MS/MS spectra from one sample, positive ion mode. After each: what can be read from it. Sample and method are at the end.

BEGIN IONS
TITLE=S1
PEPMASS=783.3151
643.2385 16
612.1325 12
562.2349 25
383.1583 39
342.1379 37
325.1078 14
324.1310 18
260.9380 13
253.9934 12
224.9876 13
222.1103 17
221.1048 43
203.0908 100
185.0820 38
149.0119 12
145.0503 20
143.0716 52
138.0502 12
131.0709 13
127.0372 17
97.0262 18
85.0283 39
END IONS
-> By mass alone: 145.0503 C7H5N4+, 85.0283 C4H5O2+. It comes off at 1.4 min.

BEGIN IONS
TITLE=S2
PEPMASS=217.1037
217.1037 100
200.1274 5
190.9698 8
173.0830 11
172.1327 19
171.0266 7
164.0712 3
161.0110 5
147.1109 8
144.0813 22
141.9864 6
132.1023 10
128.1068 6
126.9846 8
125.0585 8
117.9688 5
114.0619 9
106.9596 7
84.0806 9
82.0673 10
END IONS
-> Unassigned. It comes off at 1.5 min.

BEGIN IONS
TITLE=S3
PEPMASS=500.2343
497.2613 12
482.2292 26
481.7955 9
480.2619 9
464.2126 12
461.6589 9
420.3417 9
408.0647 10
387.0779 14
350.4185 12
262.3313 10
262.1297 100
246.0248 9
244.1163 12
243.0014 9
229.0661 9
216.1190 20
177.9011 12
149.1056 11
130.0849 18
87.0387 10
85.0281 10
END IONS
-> Mass differences fit 2 H2O to 464.2126. By mass alone: 85.0281 C4H5O2+. It comes off at 1.5 min.

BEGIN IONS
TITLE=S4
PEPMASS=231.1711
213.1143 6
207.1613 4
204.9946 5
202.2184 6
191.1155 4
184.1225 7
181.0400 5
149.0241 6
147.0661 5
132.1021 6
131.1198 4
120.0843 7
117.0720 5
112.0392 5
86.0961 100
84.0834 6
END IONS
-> Best ion formula, uncertain: C11H23N2O3+. Class: Carboxylic acids and derivatives. Confidence 0.55. It comes off at 1.5 min.
Peak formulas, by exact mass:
- 86.0961: C5H12N+
- 112.0392: C5H6NO2+
- 132.1021: C6H14NO2+ (C5H9NO lost)

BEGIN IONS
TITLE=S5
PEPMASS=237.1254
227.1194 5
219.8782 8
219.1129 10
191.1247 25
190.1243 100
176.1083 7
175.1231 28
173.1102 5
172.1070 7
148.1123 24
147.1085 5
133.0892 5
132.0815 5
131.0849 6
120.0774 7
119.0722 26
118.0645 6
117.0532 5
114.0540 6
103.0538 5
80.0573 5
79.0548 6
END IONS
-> By mass alone: 131.0849 C10H11+, 103.0538 C8H7+. It comes off at 1.5 min.

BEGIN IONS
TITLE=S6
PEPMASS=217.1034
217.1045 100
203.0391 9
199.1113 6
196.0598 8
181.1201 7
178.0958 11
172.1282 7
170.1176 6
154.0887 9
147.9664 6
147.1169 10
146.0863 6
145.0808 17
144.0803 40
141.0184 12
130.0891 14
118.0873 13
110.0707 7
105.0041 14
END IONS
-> By mass alone: 110.0707 C5H8N3+. It comes off at 1.6 min.

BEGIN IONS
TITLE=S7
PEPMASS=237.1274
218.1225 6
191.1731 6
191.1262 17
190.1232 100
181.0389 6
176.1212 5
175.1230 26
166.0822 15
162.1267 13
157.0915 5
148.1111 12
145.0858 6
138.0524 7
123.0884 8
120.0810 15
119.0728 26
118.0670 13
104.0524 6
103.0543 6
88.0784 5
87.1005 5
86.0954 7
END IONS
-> By mass alone: 145.0858 C7H13O3+, 103.0543 C8H7+. It comes off at 1.6 min.

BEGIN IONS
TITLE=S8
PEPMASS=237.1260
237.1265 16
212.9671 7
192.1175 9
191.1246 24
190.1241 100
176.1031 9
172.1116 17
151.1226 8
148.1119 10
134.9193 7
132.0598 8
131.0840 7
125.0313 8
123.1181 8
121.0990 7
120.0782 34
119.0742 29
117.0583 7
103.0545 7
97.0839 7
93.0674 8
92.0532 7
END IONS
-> Unknown. It comes off at 1.6 min.

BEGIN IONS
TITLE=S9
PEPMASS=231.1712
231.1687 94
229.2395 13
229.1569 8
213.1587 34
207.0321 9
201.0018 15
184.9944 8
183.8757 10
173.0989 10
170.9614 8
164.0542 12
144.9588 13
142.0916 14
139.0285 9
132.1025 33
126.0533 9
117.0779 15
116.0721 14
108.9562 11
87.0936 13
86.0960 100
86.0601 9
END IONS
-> Likely formula C11H22N2O3 ([M+H]+, ion C11H23N2O3+). Class: Carboxylic acids and derivatives. A better scan would help confirm this. Confidence 0.86. It comes off at 1.6 min.
Peak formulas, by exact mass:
- 86.0601: C4H8NO+
- 86.0960: C5H12N+
- 132.1025: C6H14NO2+ (C5H9NO lost)
- 213.1587: C11H21N2O2+ (H2O lost)
- 231.1687: C11H23N2O3+ precursor

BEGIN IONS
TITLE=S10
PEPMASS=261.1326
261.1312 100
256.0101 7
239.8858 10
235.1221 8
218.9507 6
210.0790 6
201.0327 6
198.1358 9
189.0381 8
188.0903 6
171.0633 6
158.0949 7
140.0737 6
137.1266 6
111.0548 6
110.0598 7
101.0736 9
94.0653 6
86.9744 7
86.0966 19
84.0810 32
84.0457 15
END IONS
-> By mass alone: 111.0548 C5H7N2O+, 110.0598 C6H8NO+, 94.0653 C6H8N+, 86.0966 C5H12N+, 84.0810 C5H10N+. It comes off at 1.6 min.

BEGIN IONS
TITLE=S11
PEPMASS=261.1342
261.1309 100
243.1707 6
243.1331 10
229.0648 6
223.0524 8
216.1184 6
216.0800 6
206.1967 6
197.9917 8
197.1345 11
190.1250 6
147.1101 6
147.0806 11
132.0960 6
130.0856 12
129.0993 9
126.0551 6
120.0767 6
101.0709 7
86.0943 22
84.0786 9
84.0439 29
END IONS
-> By mass alone: 130.0856 C6H12NO2+, 126.0551 C6H8NO2+, 101.0709 C4H9N2O+, 84.0439 C4H6NO+. It comes off at 1.6 min.

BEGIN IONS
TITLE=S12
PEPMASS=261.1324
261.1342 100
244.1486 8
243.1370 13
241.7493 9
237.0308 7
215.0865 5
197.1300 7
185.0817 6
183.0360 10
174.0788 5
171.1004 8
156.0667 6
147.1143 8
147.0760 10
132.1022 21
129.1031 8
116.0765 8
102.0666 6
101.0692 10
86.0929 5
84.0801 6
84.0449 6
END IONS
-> By mass alone: 84.0801 C5H10N+. It comes off at 1.6 min.

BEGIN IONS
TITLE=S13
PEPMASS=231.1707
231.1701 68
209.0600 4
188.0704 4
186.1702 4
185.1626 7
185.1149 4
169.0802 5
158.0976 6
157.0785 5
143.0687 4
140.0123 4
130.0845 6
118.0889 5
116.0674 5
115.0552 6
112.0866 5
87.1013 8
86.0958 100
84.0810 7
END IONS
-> Likely formula C11H22N2O3 ([M+H]+, ion C11H23N2O3+). Class: Carboxylic acids and derivatives. A better scan would help confirm this. Confidence 0.90. It comes off at 1.7 min.
Peak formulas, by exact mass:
- 84.0810: C5H10N+
- 86.0958: C5H12N+
- 231.1701: C11H23N2O3+ precursor

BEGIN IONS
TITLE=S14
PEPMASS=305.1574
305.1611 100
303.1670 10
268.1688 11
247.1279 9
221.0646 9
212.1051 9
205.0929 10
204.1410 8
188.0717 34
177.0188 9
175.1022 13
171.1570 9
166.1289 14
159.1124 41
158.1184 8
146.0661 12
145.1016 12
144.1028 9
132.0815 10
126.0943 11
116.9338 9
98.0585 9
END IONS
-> By mass alone: 159.1124 C7H15N2O2+. It comes off at 1.7 min.

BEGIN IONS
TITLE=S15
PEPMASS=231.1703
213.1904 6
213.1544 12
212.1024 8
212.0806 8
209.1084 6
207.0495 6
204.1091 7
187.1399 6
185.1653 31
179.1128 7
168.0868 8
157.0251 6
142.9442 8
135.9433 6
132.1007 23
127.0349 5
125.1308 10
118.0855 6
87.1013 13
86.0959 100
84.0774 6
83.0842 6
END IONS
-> Mass differences fit CH2O2 to 185.1653. By mass alone: 118.0855 C5H12NO2+, 86.0959 C5H12N+. It comes off at 1.7 min.

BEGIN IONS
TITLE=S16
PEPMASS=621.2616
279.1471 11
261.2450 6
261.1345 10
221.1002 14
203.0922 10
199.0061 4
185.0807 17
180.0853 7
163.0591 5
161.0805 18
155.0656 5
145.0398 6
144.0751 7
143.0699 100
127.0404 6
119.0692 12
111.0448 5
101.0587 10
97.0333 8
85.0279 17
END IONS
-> Likely formula C24H44O18 ([M+H]+, ion C24H45O18+). A better scan would help confirm this. Confidence 0.72. It comes off at 1.7 min.
Peak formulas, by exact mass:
- 85.0279: C4H5O2+
- 101.0587: C5H9O2+
- 111.0448: C6H7O2+
- 119.0692: C5H11O3+
- 143.0699: C7H11O3+
- 161.0805: C7H13O4+
- 163.0591: C6H11O5+
- 185.0807: C9H13O4+

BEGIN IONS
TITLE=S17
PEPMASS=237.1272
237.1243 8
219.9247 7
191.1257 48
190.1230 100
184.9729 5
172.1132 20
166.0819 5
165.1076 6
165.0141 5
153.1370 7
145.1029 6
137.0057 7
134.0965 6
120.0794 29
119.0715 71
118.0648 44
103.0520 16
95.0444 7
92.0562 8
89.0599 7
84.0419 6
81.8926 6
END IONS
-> By mass alone: 89.0599 C4H9O2+. It comes off at 1.7 min.

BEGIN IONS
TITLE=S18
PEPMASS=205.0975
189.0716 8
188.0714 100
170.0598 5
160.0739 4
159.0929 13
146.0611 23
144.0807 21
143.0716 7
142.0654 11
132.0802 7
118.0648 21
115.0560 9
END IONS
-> Ion formula C11H13N2O2+; adduct and structure open. A better scan would help confirm this. It comes off at 1.7 min.

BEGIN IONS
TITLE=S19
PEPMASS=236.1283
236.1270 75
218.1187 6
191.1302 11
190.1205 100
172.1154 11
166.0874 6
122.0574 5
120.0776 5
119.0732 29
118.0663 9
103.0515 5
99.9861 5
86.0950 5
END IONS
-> Ion formula C13H18NO3+; adduct and structure open. A better scan would help confirm this. It comes off at 1.7 min.

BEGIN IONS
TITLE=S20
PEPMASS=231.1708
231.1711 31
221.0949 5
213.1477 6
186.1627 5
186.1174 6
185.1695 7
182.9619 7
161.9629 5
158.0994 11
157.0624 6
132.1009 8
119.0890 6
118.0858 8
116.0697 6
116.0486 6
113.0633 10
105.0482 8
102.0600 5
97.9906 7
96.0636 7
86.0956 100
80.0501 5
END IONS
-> Likely formula C11H22N2O3 ([M+H]+, ion C11H23N2O3+). Class: Carboxylic acids and derivatives. Confidence 0.85. It comes off at 1.7 min.
Peak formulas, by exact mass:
- 80.0501: C5H6N+
- 86.0956: C5H12N+
- 116.0486: C8H6N+
- 116.0697: C5H10NO2+
- 118.0858: C5H12NO2+
- 132.1009: C6H14NO2+ (C5H9NO lost)
- 231.1711: C11H23N2O3+ precursor

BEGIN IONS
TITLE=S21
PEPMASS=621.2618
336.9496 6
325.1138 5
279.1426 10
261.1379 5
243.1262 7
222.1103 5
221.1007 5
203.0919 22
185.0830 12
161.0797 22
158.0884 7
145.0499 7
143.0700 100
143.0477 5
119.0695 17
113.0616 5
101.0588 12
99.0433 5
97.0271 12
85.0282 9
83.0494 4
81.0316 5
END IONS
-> Likely formula C24H44O18 ([M+H]+, ion C24H45O18+). Confidence 0.72. It comes off at 1.7 min.
Peak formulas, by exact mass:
- 83.0494: C5H7O+
- 85.0282: C4H5O2+
- 99.0433: C5H7O2+
- 101.0588: C5H9O2+
- 119.0695: C5H11O3+
- 143.0700: C7H11O3+
- 145.0499: C6H9O4+
- 161.0797: C7H13O4+
- 203.0919: C9H15O5+
- 221.1007: C9H17O6+
- 279.1426: C12H23O7+

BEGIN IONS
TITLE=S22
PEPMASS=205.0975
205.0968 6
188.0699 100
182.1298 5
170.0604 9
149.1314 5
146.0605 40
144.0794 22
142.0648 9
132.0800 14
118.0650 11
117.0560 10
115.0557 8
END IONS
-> [M+H]+ of C11H12N2O2; best candidate, uncertain: Tryptophan, NC(Cc1c[nH]c2ccccc12)C(=O)O. Class: Indoles and derivatives. A better scan would help confirm this. Confidence 0.70. It comes off at 1.7 min.
Chance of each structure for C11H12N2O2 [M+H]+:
- Tryptophan, NC(Cc1c[nH]c2ccccc12)C(=O)O, p=0.70
- 2-(1H-indol-3-ylmethylamino)acetic acid, O=C(O)CNCc1c[nH]c2ccccc12, p=0.04
- something else, p=0.26
Peak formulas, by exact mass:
- 118.0650: C8H8N+ (C3H5NO2 lost)
- 132.0800: C9H10N+ (C2H3NO2 lost)
- 142.0648: C10H8N+ (CH5NO2 lost)
- 146.0605: C9H8NO+ (C2H5NO lost)
- 170.0604: C11H8NO+ (H2O + NH3 lost)
- 188.0699: C11H10NO2+ (NH3 lost)
- 205.0968: C11H13N2O2+ precursor

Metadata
Organism or sample type: Homo sapiens
Acquired on: maXis
Study design: Fecal swab extracts from citizen-science participants were profiled by untargeted LC-MS/MS. The design compares people who reported no antibiotic use in the past year with those who used antibiotics recently.
Method: RP C18 LC-MS/MS positive, maXis qTOF
Extract: 90% ethanol
Material: feces (swab extract)
Data set: AMG 500 antibiotics 09222016
Keywords: Fecal, American Gut, antibiotic
